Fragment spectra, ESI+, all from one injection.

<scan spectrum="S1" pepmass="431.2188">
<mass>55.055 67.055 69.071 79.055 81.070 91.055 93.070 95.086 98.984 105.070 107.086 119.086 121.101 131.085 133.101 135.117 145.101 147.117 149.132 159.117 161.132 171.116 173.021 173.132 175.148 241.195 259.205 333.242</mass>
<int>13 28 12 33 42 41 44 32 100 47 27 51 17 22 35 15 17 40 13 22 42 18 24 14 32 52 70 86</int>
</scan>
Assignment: Probably LPA 18:4, C21H35O7P, as [M+H]+. Energy setting: 27.5.
Peak assignments: 55.055: C4H7+ | 67.055: C5H7+ | 69.071: C5H9+ | 79.055: C6H7+ | 81.070: C6H9+ | 91.055: C7H7+ | 93.070: C7H9+ | 95.086: C7H11+ | 98.984: H4O4P+ | 105.070: C8H9+ | 107.086: C8H11+ | 119.086: C9H11+ | 121.101: C9H13+ | 131.085: C10H11+ | 133.101: C10H13+ | 135.117: C10H15+ | 145.101: C11H13+ | 147.117: C11H15+ | 149.132: C11H17+ | 159.117: C12H15+ | 161.132: C12H17+ | 171.116: C13H15+ | 173.021: C3H10O6P+ | 173.132: C13H17+ | 175.148: C13H19+ | 241.195: C18H25+ (C3H11O7P lost) | 259.205: C18H27O+ (C3H9O6P lost) | 333.242: C21H33O3+ (H3PO4 lost)

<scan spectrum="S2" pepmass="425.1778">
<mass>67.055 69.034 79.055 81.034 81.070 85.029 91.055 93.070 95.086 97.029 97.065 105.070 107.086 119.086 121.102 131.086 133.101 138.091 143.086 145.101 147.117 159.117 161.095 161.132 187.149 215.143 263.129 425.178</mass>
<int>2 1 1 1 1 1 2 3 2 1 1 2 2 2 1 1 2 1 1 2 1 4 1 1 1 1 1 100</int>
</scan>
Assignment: By mass alone: 159.117 C12H15+, 147.117 C11H15+, 145.101 C11H13+, 143.086 C11H11+, 138.091 C8H12NO+, 133.101 C10H13+, 131.086 C10H11+, 121.102 C9H13+, 119.086 C9H11+, 107.086 C8H11+, 105.070 C8H9+, 97.065 C6H9O+, 97.029 C5H5O2+, 95.086 C7H11+, 93.070 C7H9+, 91.055 C7H7+, 85.029 C4H5O2+, 81.070 C6H9+, 81.034 C5H5O+, 79.055 C6H7+. Often a marker: 91.055 (benzyl or tropylium); isomers are possible. Energy setting: 27.5.

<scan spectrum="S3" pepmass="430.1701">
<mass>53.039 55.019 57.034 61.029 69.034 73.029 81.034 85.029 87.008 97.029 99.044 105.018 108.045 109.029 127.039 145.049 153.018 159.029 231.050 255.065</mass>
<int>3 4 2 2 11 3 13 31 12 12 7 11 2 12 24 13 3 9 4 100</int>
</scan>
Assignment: Likely formula C19H24O10 ([M+NH4]+, ion C19H28NO10+). Energy setting: 27.5.
Peak assignments: 69.034: C4H5O+ | 81.034: C5H5O+ | 85.029: C4H5O2+ | 87.008: C3H3O3+ | 97.029: C5H5O2+ | 99.044: C5H7O2+ | 105.018: C3H5O4+ | 109.029: C6H5O2+ | 127.039: C6H7O3+ | 145.049: C6H9O4+ | 159.029: C6H7O5+ | 231.050: C9H11O7+ (C10H17NO3 lost)
Candidates for C19H24O10 [M+NH4]+, with the chance of each: C=CCc1ccc(OC2OC(COC(=O)CC(=O)O)C(O)C(O)C2O)c(OC)c1: 42% | something else: 58%

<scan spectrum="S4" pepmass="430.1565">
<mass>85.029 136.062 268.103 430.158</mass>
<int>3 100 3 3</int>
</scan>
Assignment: Tentatively Nc1ncnc2c1ncn2C1OC(CO)C(OC2OC(CO)C(O)C(O)C2O)C1O or a related isomer (C16H23N5O9, [M+H]+). Class: Purine nucleosides. Energy setting: 27.5.
Peak assignments: 136.062: C5H6N5+ | 430.158: C16H24N5O9+ (precursor)
Candidates for C16H23N5O9 [M+H]+, with the chance of each: Nc1ncnc2c1ncn2C1OC(CO)C(OC2OC(CO)C(O)C(O)C2O)C1O: 24% | Nc1ncnc2c1ncn2C1OC(COC2OC(CO)C(O)C(O)C2O)C(O)C1O (in silico): 7% | something else: 69%

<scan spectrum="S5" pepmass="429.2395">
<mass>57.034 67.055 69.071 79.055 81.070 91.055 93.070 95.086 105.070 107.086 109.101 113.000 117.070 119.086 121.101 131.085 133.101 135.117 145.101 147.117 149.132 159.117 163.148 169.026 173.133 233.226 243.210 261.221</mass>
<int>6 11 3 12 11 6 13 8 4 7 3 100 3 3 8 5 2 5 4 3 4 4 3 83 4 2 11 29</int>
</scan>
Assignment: Tentative formulas, best first: C22H38O6P+, score 0.73. Top candidate: [M+H]+ of C22H37O6P. Under C22H38O6P+: peaks explained: 261.221 C18H29O+, 243.210 C18H27+, 169.026 C4H10O5P+, 149.132 C11H17+, 145.101 C11H13+, 135.117 C10H15+, 131.085 C10H11+, 121.101 C9H13+, 113.000 CH6O4P+, 107.086 C8H11+, 105.070 C8H9+, 95.086 C7H11+, 93.070 C7H9+, 91.055 C7H7+, 81.070 C6H9+, 79.055 C6H7+, 67.055 C5H7+, 57.034 C3H5O+. Energy setting: 27.5.

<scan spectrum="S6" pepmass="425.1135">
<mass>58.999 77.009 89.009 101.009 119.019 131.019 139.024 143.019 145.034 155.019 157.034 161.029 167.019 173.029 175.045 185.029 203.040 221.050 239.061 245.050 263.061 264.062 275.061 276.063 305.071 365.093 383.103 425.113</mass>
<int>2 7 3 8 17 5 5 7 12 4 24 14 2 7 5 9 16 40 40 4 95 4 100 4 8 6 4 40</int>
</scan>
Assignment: Precursor loses C6H10O5 to 263.061. Tentative formulas, best first: C20H22N2NaO5S+, score 0.12. Energy setting: 27.5.

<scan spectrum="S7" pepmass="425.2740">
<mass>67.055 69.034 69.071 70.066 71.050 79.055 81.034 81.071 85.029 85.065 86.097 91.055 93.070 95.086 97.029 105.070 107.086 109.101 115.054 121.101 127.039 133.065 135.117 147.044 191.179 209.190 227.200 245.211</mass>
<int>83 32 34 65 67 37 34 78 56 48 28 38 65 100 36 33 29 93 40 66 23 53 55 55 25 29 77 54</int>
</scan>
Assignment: Precursor loses C6H12O6 to 245.211. By mass alone: 135.117 C10H15+, 127.039 C6H7O3+, 121.101 C9H13+, 115.054 C9H7+, 109.101 C8H13+, 107.086 C8H11+, 105.070 C8H9+, 97.029 C5H5O2+, 95.086 C7H11+, 93.070 C7H9+, 91.055 C7H7+, 86.097 C5H12N+, 85.065 C5H9O+, 85.029 C4H5O2+, 81.034 C5H5O+. Often a marker: 91.055 (benzyl or tropylium), 86.097 (leucine or isoleucine immonium); isomers are possible. Energy setting: 27.5.

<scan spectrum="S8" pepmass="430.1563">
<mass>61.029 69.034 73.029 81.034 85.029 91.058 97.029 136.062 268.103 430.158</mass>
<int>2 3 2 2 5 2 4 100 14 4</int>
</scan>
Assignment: Tentatively Nc1ncnc2c1ncn2C1OC(CO)C(OC2OC(CO)C(O)C(O)C2O)C1O or a related isomer (C16H23N5O9, [M+H]+). Class: Purine nucleosides. Energy setting: 27.5.
Peak assignments: 85.029: C4H5O2+ | 136.062: C5H6N5+ | 430.158: C16H24N5O9+ (precursor)
Candidates for C16H23N5O9 [M+H]+, with the chance of each: Nc1ncnc2c1ncn2C1OC(CO)C(OC2OC(CO)C(O)C(O)C2O)C1O: 24% | Nc1ncnc2c1ncn2C1OC(COC2OC(CO)C(O)C(O)C2O)C(O)C1O (in silico): 7% | something else: 69%

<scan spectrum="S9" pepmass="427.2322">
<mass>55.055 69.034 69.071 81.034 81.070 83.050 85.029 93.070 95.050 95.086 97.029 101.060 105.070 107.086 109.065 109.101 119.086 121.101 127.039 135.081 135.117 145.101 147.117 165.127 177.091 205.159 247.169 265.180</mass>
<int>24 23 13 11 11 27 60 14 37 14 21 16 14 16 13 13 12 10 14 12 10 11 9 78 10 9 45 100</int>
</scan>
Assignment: Likely formula C22H34O8 ([M+H]+, ion C22H35O8+). Energy setting: 27.5.
Peak assignments: 55.055: C4H7+ | 69.034: C4H5O+ | 69.071: C5H9+ | 81.034: C5H5O+ | 81.070: C6H9+ | 83.050: C5H7O+ | 85.029: C4H5O2+ | 93.070: C7H9+ | 95.050: C6H7O+ | 95.086: C7H11+ | 97.029: C5H5O2+ | 101.060: C5H9O2+ | 105.070: C8H9+ | 107.086: C8H11+ | 109.065: C7H9O+ | 109.101: C8H13+ | 119.086: C9H11+ | 121.101: C9H13+ | 127.039: C6H7O3+ | 135.081: C9H11O+ | 135.117: C10H15+ | 145.101: C11H13+ | 147.117: C11H15+ | 165.127: C11H17O+ | 177.091: C11H13O2+ | 205.159: C14H21O+ | 247.169: C16H23O2+ (C6H12O6 lost) | 265.180: C16H25O3+ (C6H10O5 lost)

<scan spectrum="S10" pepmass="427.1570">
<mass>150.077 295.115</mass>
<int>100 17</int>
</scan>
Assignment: Tentatively CC(O)C(NC(=O)N(C)c1ncnc2c1ncn2C1OC(CO)C(O)C1O)C(=O)O (C16H22N6O8, [M+H]+). Class: Purine nucleosides. Energy setting: 27.5.
Peak assignments: 150.077: C6H8N5+ | 295.115: C11H15N6O4+ (C5H8O4 lost)
Candidates for C16H22N6O8 [M+H]+, with the chance of each: CC(O)C(NC(=O)N(C)c1ncnc2c1ncn2C1OC(CO)C(O)C1O)C(=O)O: 51% | CN(C(=O)NC1OCC(O)C1O)c1ncnc2c1ncn2C1OC(CO)C(O)C1O: 3% | something else: 46%

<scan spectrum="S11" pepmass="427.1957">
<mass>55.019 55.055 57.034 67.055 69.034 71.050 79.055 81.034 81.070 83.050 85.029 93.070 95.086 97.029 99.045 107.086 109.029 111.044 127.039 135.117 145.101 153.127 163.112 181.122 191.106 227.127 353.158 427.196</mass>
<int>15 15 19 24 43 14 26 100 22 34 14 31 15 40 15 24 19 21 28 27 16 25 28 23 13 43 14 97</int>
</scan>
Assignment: Ion formula probably C21H31O9+. Energy setting: 27.5.
Peak assignments: 55.019: C3H3O+ | 55.055: C4H7+ | 57.034: C3H5O+ | 67.055: C5H7+ | 69.034: C4H5O+ | 71.050: C4H7O+ | 79.055: C6H7+ | 81.034: C5H5O+ | 81.070: C6H9+ | 83.050: C5H7O+ | 85.029: C4H5O2+ | 93.070: C7H9+ | 95.086: C7H11+ | 97.029: C5H5O2+ | 99.045: C5H7O2+ | 107.086: C8H11+ | 109.029: C6H5O2+ | 111.044: C6H7O2+ | 127.039: C6H7O3+ | 135.117: C10H15+ | 145.101: C11H13+ | 153.127: C10H17O+ | 163.112: C11H15O+ | 181.122: C11H17O2+ | 191.106: C12H15O2+ | 227.127: C12H19O4+ | 427.196: C21H31O9+ (precursor)

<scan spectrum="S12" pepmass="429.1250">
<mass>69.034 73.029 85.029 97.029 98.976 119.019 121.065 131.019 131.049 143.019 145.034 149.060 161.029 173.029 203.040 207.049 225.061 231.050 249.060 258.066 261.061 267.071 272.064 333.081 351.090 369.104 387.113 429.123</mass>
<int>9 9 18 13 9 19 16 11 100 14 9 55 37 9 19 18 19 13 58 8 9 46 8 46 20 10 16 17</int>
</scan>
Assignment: By mass alone: 121.065 C8H9O+, 97.029 C5H5O2+, 85.029 C4H5O2+. Tentative formulas, best first: C16H21N4O10+, score 0.48. Energy setting: 27.5.

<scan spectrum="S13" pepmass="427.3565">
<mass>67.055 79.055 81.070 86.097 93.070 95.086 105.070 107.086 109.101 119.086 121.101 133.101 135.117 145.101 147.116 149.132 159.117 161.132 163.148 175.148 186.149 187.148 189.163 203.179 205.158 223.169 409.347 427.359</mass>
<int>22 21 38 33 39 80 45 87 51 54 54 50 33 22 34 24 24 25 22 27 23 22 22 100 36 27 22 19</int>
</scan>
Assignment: Precursor loses H2O to 409.347. By mass alone: 163.148 C12H19+, 161.132 C12H17+, 159.117 C12H15+, 149.132 C11H17+, 147.116 C11H15+, 145.101 C11H13+, 135.117 C10H15+, 133.101 C10H13+, 121.101 C9H13+, 119.086 C9H11+, 109.101 C8H13+, 107.086 C8H11+, 105.070 C8H9+, 95.086 C7H11+, 93.070 C7H9+, 86.097 C5H12N+, 81.070 C6H9+. Often a marker: 86.097 (leucine or isoleucine immonium); isomers are possible. Energy setting: 27.5.

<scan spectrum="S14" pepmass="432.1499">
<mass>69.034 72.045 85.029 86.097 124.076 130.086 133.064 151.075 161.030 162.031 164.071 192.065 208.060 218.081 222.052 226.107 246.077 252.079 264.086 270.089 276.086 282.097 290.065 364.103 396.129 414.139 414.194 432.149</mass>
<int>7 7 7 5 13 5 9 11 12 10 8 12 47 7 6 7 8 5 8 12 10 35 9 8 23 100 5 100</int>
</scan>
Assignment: Precursor loses 2 H2O to 396.129. By mass alone: 133.064 C9H9O+, 130.086 C6H12NO2+, 124.076 C7H10NO+, 86.097 C5H12N+, 85.029 C4H5O2+, 72.045 C3H6NO+, 69.034 C4H5O+. Energy setting: 27.5.

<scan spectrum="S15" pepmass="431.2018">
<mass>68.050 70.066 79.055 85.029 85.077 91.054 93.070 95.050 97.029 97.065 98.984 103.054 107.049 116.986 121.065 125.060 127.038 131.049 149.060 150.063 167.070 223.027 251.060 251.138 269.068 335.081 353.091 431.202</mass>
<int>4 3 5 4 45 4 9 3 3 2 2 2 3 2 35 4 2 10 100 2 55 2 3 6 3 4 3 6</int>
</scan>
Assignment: Tentative formulas, best first: C19H31N2O9+, score 0.55. Under C19H31N2O9+: fragments: 167.070 C9H11O3+, 149.060 C9H9O2+, 131.049 C9H7O+, 121.065 C8H9O+, 93.070 C7H9+, 85.077 C4H9N2+, 79.055 C6H7+, 68.050 C4H6N+. Energy setting: 27.5.

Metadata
Organism listed for the study: Catalpa ovata
Instrument: Q Exactive
Data set: Reference metabolome of Catalpa ovata, several tissues, redundant spectra removed
